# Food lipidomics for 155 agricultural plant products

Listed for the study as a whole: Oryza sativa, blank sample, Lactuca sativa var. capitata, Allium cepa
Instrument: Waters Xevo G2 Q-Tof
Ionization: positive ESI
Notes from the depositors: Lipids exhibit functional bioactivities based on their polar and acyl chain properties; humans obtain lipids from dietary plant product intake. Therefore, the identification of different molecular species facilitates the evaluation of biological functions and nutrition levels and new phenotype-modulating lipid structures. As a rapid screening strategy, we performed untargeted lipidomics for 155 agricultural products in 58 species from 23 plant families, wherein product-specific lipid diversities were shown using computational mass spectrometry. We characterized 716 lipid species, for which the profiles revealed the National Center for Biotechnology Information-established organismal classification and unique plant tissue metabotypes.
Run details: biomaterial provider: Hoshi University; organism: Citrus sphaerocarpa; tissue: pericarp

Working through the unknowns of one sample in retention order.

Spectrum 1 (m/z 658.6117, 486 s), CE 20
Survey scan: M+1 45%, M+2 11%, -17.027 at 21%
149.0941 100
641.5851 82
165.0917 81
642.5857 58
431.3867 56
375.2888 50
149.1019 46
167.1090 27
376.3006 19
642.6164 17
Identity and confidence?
Precursor loses NH3 to 641.5851. Composition C43H80NO3+; not identified further.

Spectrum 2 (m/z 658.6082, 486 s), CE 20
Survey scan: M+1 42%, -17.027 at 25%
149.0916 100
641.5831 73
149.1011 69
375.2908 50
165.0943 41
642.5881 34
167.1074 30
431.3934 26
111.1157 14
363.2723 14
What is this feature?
Precursor loses NH3 to 641.5831. Composition C43H80NO3+; not identified further. A better scan would help confirm this. Some main peaks are unassigned, so the spectrum may be mixed.

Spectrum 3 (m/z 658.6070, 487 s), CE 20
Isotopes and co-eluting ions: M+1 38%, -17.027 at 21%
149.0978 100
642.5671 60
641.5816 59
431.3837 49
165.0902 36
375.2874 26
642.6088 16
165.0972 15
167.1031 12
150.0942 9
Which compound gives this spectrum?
Precursor loses NH3 to 641.5816. Composition C43H80NO3+; not identified further. A better scan would help confirm this. Some main peaks are unassigned, so the spectrum may be mixed.

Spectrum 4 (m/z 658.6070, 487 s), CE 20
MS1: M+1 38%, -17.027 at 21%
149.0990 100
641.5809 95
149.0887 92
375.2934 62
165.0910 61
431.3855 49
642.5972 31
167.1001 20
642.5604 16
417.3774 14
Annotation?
Precursor loses NH3 to 641.5809. Composition C43H80NO3+; not identified further. A better scan would help confirm this. Some main peaks are unassigned, so the spectrum may be mixed.

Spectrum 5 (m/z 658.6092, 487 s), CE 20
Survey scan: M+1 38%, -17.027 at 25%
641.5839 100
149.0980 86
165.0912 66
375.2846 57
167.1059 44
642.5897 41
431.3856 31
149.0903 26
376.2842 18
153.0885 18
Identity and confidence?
Precursor loses NH3 to 641.5839. Likely formula C43H76O3 ([M+NH4]+, ion C43H80NO3+).

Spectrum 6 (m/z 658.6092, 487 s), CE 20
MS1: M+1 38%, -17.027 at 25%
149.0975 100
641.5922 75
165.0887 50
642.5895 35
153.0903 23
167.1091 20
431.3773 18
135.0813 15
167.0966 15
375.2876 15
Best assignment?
Composition C43H80NO3+; not identified further. A better scan would help confirm this.

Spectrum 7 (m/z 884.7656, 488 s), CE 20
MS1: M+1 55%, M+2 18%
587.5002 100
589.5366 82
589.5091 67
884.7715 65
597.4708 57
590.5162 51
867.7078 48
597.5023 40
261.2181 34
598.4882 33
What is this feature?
Composition C56H102NO6+; not identified further. Likely class: Glycerolipids. A better scan would help confirm this.

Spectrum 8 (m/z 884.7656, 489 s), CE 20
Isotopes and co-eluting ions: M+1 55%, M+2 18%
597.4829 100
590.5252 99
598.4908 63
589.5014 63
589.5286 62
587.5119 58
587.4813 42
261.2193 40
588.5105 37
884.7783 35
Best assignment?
Composition C56H102NO6+; not identified further. A better scan would help confirm this.

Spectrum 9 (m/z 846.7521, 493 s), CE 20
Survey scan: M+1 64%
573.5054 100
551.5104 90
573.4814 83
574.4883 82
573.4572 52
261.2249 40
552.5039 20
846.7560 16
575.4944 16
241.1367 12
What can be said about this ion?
Likely formula C53H96O6 ([M+NH4]+, ion C53H100NO6+).

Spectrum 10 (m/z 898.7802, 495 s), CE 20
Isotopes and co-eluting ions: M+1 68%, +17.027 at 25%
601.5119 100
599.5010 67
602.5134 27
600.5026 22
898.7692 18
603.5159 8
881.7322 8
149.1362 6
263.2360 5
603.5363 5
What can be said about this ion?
Composition C57H104NO6+; not identified further. A better scan would help confirm this.

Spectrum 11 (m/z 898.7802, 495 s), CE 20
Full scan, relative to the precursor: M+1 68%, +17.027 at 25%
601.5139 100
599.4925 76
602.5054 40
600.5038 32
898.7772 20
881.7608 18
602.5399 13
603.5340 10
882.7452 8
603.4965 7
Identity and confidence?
Precursor loses NH3 to 881.7608. Composition C57H104NO6+; not identified further. A better scan would help confirm this.

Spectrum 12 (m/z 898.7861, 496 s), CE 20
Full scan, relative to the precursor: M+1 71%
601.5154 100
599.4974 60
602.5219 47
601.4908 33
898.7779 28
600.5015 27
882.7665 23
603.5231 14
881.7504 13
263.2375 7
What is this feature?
Composition C57H104NO6+; not identified further. A better scan would help confirm this.

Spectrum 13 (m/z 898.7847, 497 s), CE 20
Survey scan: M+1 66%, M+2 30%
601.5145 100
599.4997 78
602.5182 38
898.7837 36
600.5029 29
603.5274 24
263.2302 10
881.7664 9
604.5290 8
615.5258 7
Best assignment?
Composition C57H104NO6+; not identified further. A better scan would help confirm this.

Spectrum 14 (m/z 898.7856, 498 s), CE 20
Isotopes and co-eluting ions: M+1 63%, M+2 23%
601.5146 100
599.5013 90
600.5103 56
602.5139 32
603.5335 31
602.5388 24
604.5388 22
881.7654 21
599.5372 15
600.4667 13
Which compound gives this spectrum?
Precursor loses NH3 to 881.7654. Composition C57H104NO6+; not identified further. Likely class: Glycerolipids.

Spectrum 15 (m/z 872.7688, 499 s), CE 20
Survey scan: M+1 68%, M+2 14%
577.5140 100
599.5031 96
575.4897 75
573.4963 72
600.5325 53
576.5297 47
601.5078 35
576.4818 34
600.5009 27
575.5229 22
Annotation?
Composition C55H102NO6+; not identified further. Likely class: Glycerolipids.
